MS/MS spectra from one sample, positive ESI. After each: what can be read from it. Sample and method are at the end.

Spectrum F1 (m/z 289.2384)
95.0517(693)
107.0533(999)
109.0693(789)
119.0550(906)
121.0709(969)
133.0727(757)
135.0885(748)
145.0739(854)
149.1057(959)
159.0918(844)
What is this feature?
Fragments with one fitting formula: 159.0918 C10H11N2+. No formula scored well. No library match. Retention 5.3 min.

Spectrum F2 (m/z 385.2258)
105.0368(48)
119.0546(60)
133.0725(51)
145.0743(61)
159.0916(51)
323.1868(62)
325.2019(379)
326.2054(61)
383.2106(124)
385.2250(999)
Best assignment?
Fragments with one fitting formula: 159.0916 C10H11N2+. No formula scored well. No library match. Retention 5.5 min.

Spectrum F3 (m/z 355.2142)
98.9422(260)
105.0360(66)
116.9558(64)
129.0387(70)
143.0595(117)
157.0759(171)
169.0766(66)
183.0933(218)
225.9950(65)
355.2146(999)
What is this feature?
Fragments with one fitting formula: 169.0766 C11H9N2+, 157.0759 C10H9N2+. No formula scored well. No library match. Retention 6.9 min.

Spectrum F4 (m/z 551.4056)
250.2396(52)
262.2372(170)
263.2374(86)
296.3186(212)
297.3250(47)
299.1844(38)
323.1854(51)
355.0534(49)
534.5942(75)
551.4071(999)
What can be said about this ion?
Formula candidates: C31H55N2O6+ 0.11. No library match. Retention 9.9 min.

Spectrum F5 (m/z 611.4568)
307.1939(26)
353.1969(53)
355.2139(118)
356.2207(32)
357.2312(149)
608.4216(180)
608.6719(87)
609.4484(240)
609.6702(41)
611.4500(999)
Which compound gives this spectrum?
No formula scored well. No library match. Retention 10.5 min.

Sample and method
Sample origin: Sarcophyton glaucum
Mass spectrometer: maXis
Study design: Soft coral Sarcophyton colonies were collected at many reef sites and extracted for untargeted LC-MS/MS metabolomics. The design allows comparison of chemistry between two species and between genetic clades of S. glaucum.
Latitude and longitude as deposited: 7.08 N, 134.26 E
Material: soft coral tissue, dried
Genotype: clade F
Method: C18 reverse phase, ESI positive, maXis
Extract: dichloromethane-methanol (1:1)
Title: Sarcophyton coral samples from Palau
